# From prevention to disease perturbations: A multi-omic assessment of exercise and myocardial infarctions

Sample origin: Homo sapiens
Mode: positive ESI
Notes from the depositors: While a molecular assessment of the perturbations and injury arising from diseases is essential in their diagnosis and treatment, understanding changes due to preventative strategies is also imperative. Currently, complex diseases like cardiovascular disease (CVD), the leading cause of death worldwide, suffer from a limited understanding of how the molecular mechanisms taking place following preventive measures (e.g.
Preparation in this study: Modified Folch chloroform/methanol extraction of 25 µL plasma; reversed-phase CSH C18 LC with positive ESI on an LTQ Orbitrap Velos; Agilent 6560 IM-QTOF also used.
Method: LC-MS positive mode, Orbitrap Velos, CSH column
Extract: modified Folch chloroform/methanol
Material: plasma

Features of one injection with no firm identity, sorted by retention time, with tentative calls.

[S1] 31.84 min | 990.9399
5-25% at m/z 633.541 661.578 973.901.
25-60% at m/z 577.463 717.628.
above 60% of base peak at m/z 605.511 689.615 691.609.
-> Tentative composition C63H124NO6+. Some main peaks are unassigned, so the spectrum may be mixed.

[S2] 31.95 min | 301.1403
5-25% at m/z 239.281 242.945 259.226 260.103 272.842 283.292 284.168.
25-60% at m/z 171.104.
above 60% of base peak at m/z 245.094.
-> Tentative composition C16H22NaO4+.

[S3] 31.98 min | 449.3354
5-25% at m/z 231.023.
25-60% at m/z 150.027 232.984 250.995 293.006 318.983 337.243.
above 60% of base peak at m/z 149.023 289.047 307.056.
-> Tentative composition C26H45N2O4+. This scan alone may not settle the call.

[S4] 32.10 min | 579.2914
below 5% at m/z 128.954 137.132 546.999.
5-25% at m/z 97.100 [C7H13+] 109.101 [C8H13+] 121.102 [C9H13+] 123.116 [C9H15+] 239.237 [C16H31O+].
25-60% at m/z 95.085 [C7H11+].
above 60% of base peak at m/z 301.140 [C16H22NaO4+].
-> Tentative composition C32H44NaO8+.

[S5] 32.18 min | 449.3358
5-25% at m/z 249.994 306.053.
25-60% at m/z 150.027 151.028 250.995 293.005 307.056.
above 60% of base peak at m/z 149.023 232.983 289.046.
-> Tentative composition C26H45N2O4+. This scan alone may not settle the call.

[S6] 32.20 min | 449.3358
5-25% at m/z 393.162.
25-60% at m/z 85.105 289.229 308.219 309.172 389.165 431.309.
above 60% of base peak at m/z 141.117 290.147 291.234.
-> Tentative composition C26H45N2O4+. This scan alone may not settle the call. Some main peaks are unassigned, so the spectrum may be mixed.

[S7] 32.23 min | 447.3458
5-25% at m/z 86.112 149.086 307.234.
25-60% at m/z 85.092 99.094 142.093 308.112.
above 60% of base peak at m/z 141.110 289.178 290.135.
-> Tentative composition C28H47O4+. This scan alone may not settle the call. Some main peaks are unassigned, so the spectrum may be mixed.

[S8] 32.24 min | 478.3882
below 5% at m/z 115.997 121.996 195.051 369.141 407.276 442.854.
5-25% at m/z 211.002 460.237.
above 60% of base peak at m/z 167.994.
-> Tentative composition C29H52NO4+. This scan alone may not settle the call. Some main peaks are unassigned, so the spectrum may be mixed.

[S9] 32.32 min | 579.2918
below 5% at m/z 267.267.
5-25% at m/z 95.085 [C7H11+] 97.101 [C7H13+] 109.101 [C8H13+] 111.117 [C8H15+] 123.116 [C9H15+] 137.133 [C10H17+] 239.236 [C16H31O+] 579.287 [C32H44NaO8+ (precursor)].
above 60% of base peak at m/z 301.140 [C16H22NaO4+].
-> Tentative composition C32H44NaO8+.

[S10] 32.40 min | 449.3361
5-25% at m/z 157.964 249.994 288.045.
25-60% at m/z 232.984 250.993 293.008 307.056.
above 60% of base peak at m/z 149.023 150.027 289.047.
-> Tentative composition C26H45N2O4+. This scan alone may not settle the call.

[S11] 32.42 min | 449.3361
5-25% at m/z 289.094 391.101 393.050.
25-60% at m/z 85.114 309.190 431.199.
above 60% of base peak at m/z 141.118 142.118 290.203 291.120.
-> Tentative composition C26H45N2O4+. This scan alone may not settle the call. Some main peaks are unassigned, so the spectrum may be mixed.

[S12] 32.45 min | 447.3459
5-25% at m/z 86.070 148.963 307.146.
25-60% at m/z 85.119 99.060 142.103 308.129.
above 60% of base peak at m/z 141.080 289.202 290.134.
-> Tentative composition C28H47O4+. This scan alone may not settle the call. Some main peaks are unassigned, so the spectrum may be mixed.

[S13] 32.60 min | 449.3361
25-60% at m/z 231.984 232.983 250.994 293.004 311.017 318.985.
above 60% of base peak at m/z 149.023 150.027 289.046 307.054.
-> Tentative composition C26H45N2O4+. This scan alone may not settle the call.

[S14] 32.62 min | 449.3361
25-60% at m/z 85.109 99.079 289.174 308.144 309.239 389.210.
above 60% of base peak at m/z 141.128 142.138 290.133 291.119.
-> Tentative composition C26H45N2O4+. Some main peaks are unassigned, so the spectrum may be mixed.

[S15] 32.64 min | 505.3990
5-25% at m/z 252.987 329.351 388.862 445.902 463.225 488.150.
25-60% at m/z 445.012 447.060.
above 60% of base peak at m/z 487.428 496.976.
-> Tentative composition C30H53N2O4+. This scan alone may not settle the call. Some main peaks are unassigned, so the spectrum may be mixed.
